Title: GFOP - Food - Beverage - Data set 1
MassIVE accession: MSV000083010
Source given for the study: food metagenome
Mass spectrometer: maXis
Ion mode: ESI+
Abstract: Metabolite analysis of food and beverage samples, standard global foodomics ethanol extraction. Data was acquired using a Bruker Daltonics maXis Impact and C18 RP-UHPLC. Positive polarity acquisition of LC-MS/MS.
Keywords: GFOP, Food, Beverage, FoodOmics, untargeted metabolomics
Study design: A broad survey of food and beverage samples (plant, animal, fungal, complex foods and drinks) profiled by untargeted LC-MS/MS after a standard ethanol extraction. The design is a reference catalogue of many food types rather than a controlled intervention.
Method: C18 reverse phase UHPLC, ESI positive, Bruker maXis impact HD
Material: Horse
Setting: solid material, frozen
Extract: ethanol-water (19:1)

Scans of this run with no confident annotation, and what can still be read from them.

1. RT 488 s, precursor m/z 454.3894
strong (>30%): 85.0286 [C4H5O2+] 454.3889 [precursor]
medium (5-30%): 144.0995 395.3125 [C24H43O4+ loss of C3H9N]
weak (<5%): 86.0302 109.1017 135.1140 149.1287 251.2354 [C17H31O+] 275.2685 283.1900 [C16H27O4+] 293.2835 [C20H37O+] 297.2021 311.2194 [C18H31O4+] 325.2442 339.2540
ID: Tentatively the lipid CAR 20:1 (C27H52NO4, [M]+). Confidence 0.61.

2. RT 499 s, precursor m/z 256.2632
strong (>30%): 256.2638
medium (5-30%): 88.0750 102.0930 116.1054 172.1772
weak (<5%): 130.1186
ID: Ion C16H34NO+, likely [M+H]+ of C16H33NO; structure open.

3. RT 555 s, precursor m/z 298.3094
strong (>30%): 256.2617 [C16H34NO+ loss of C3H6] 298.3098 [precursor]
medium (5-30%): 257.2669
weak (<5%): 116.1069 [C6H14NO+] 130.1225 [C7H16NO+] 238.2519 [C16H32N+ loss of C3H8O]
ID: Ion C19H40NO+, likely [M+H]+ of C19H39NO; structure open. Confidence 0.87.

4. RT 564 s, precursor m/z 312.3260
strong (>30%): 312.3262 [precursor]
medium (5-30%): 88.0761 [C4H10NO+]
weak (<5%): 85.1021 [C6H13+]
ID: Ion C20H42NO+, likely [M+H]+ of C20H41NO; structure open. Confidence 0.74.

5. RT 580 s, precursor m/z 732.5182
strong (>30%): 184.0725 [C5H15NO4P+] 335.2592 [C21H35O3+]
medium (5-30%): 180.1372 [C11H18NO+] 185.0760 279.2660 [C19H35O+] 334.1378 336.2620 364.2581 [C18H39NO4P+] 558.4980 [C33H69NO3P+] 728.9990 729.5024
weak (<5%): 304.2710 339.2915 351.2514 [C21H35O4+] 367.2493 557.4947 [C37H65O3+] 574.3834
ID: Tentative composition C39H75NO9P+. Confidence 0.54.

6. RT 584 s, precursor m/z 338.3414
strong (>30%): 83.0859 [C6H11+] 93.0701 [C7H9+] 95.0851 [C7H11+] 97.1012 [C7H13+] 100.0752 [C5H10NO+] 107.0854 [C8H11+] 109.1012 [C8H13+] 111.0806 [C7H11O+] 111.1167 [C8H15+] 114.0908 [C6H12NO+] 121.1007 [C9H13+] 128.1064 [C7H14NO+] 135.1162 [C10H15+] 149.1319 [C11H17+] 163.1471 [C12H19+] 303.3053 [C22H39+ loss of H2O + NH3] 321.3151 [C22H41O+ loss of NH3] 338.3419 [precursor]
ID: Ion C22H44NO+, likely [M+H]+ of C22H43NO; structure open. Confidence 0.96.

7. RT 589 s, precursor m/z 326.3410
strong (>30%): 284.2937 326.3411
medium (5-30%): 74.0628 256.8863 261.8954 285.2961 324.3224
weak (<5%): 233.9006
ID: Tentative composition C21H44NO+.

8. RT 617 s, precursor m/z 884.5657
strong (>30%): 279.2685 [C19H35O+] 581.4941 582.4980
medium (5-30%): 109.1002 [C8H13+] 121.0990 135.1135 184.0773 188.0938 220.0389 268.0561 [C8H15NO7P+] 280.2746 304.0808 359.2556 [C23H35O3+] 360.2669 560.2711 583.5071 [C39H67O3+] 800.5254 801.5251 [C43H78O11P+ loss of C4H5NO]
ID: Ion C47H83NO12P+, likely [M+H]+ of C47H82NO12P; structure open. Confidence 0.77.
Chance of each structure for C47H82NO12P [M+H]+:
17% CCC=CCC=CCC=CCC=CCC=CCCCC(=O)OC(COC=CCCCCCCCCCCCCCC)COP(=O)(O)OCCNCC1(O)OCC(O)C(O)C1O (in silico)
83% something else

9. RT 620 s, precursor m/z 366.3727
strong (>30%): 144.1375 [C8H18NO+]
medium (5-30%): 121.1000 [C9H13+] 366.3766 [precursor]
ID: Ion C24H48NO+, likely [M+H]+ of C24H47NO; structure open. A better scan would help confirm this. Confidence 0.76.

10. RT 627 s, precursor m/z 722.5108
strong (>30%): 337.2742 [C21H37O3+]
medium (5-30%): 135.1175 [C10H15+] 306.2785 [C20H36NO+] 335.2591 [C21H35O3+] 338.2763 386.2454 581.4925 [C39H65O3+]
weak (<5%): 95.0882 133.0979 147.1164 [C11H15+] 149.1300 175.1478 184.0740 245.2237 263.2346 387.2454 460.2819 582.5001
ID: Tentatively the lipid PE O-36:6 (C41H72NO7P, [M+H]+). Confidence 0.55.

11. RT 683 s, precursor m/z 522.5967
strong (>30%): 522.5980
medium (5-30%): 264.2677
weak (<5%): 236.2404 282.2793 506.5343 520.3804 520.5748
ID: Tentative composition C36H76N+. A better scan would help confirm this.

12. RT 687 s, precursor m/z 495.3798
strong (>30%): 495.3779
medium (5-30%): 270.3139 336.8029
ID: Ion formula C31H52NaO3+; adduct and structure open. Another ion of the same compound would help confirm this.

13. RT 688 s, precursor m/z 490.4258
strong (>30%): 165.0891 207.1008 [C12H15O3+]
medium (5-30%): 147.0798 [C10H11O+] 208.1054 487.3625
ID: [M+NH4]+ of C31H52O3; probably alpha-TOCHOPHERYL ACETATE, CC(=O)Oc1c(C)c(C)c2c(c1C)CCC(C)(CCCC(C)CCCC(C)CCCC(C)C)O2 or a near isomer. A better scan would help confirm this. Confidence 0.84.
Chance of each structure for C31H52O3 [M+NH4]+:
34% alpha-TOCHOPHERYL ACETATE, CC(=O)Oc1c(C)c(C)c2c(c1C)CCC(C)(CCCC(C)CCCC(C)CCCC(C)C)O2
16% C=C(CCCC(C)CCCC(C)CCCC(C)C)CCc1c(C)c(OC(C)=O)c(C)c(C)c1O
11% CCCCCCCCCCCCCCCCC1(C)CCc2c(C)c(OC(C)=O)c(C)c(C)c2O1
10% CC(=O)Oc1c(C)c(C)c2c(c1C)CCC(C)(CCCCC(C)CCCC(C)CCC(C)C)O2
4% CCC(C)CCCC(C)CCCC(C)CCC1(C)CCc2c(C)c(OC(C)=O)c(C)c(C)c2O1
25% something else

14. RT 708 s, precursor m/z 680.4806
strong (>30%): 495.2660 [C30H40O4P+] 551.3285 [C34H48O4P+] 552.3313 607.3919 [C38H56O4P+ loss of C4H11N] 608.3948 663.4547 [C42H64O4P+ loss of NH3] 664.4569
medium (5-30%): 439.2028 [C26H32O4P+] 496.2683 497.2744 553.3362 609.3953 665.4623
weak (<5%): 363.1685 383.1435 440.2064 554.3409 666.4698
ID: [M+NH4]+ of C42H63O4P, probably Tris(2,4-di-tert-butylphenyl)phosphate, CC(C)(C)c1ccc(OP(=O)(Oc2ccc(C(C)(C)C)cc2C(C)(C)C)Oc2ccc(C(C)(C)C)cc2C(C)(C)C)c(C(C)(C)C)c1. Confidence 0.80.
Chance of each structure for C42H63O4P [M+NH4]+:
80% Tris(2,4-di-tert-butylphenyl)phosphate, CC(C)(C)c1ccc(OP(=O)(Oc2ccc(C(C)(C)C)cc2C(C)(C)C)Oc2ccc(C(C)(C)C)cc2C(C)(C)C)c(C(C)(C)C)c1
20% something else

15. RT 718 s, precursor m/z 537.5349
strong (>30%): 282.2784 [C18H36NO+]
medium (5-30%): 281.2945 [C18H37N2+] 283.2816 299.3059 [C18H39N2O+]
weak (<5%): 254.2489 284.2862 300.3097 310.3105 535.3243 537.5334 [precursor]
ID: Tentatively N-[2-(hexadecanoylamino)ethyl]hexadecanamide, CCCCCCCCCCCCCCCC(=O)NCCNC(=O)CCCCCCCCCCCCCCC or a related isomer (C34H68N2O2, [M+H]+). Class: Fatty Acyls. Confidence 0.68.
Chance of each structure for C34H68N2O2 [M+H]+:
68% N-[2-(hexadecanoylamino)ethyl]hexadecanamide, CCCCCCCCCCCCCCCC(=O)NCCNC(=O)CCCCCCCCCCCCCCC
32% something else

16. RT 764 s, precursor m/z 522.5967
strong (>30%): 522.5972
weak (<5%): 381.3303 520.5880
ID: Ion formula C36H76N+; adduct and structure open. A better scan would help confirm this.

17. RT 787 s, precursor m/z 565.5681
strong (>30%): 282.2789 [C18H36NO+] 299.3039 [C18H39N2O+] 310.3100 [C20H40NO+]
medium (5-30%): 158.9664 226.9520 281.2908 283.2818 300.3073 309.3291 311.3119 327.3368 [C20H43N2O+] 563.3738 565.5667 [precursor]
weak (<5%): 328.3405
ID: Tentative composition C36H73N2O2+. A better scan would help confirm this. Confidence 0.78.
Chance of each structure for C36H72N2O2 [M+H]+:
19% N-[2-(hexadecanoylamino)ethyl]octadecanamide, CCCCCCCCCCCCCCCCCC(=O)NCCNC(=O)CCCCCCCCCCCCCCC
11% N-[4-(hexadecanoylamino)butyl]hexadecanamide, CCCCCCCCCCCCCCCC(=O)NCCCCNC(=O)CCCCCCCCCCCCCCC
70% something else

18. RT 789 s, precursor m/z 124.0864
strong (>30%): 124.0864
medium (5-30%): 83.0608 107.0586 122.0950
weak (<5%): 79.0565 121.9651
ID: Ion formula C6H10N3+; adduct and structure open. A better scan would help confirm this.

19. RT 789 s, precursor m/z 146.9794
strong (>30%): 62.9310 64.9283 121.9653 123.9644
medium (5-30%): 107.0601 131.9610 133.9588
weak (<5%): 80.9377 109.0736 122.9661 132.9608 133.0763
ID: Likely inorganic or metal-containing ion. Confidence 0.80.

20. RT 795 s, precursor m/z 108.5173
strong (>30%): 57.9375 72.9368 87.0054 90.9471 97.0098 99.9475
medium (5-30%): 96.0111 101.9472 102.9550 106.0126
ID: Likely inorganic or metal-containing ion. A better scan would help confirm this. Confidence 0.75.

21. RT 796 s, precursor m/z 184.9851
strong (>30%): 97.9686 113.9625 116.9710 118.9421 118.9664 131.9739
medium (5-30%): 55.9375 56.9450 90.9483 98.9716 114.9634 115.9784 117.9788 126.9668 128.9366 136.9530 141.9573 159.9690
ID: Likely inorganic or metal-containing ion. Confidence 0.80.

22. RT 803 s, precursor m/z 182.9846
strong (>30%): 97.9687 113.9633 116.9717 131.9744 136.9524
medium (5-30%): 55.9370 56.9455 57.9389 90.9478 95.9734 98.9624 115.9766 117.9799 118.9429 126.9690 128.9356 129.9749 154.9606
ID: Likely inorganic or metal-containing ion. Confidence 0.80.
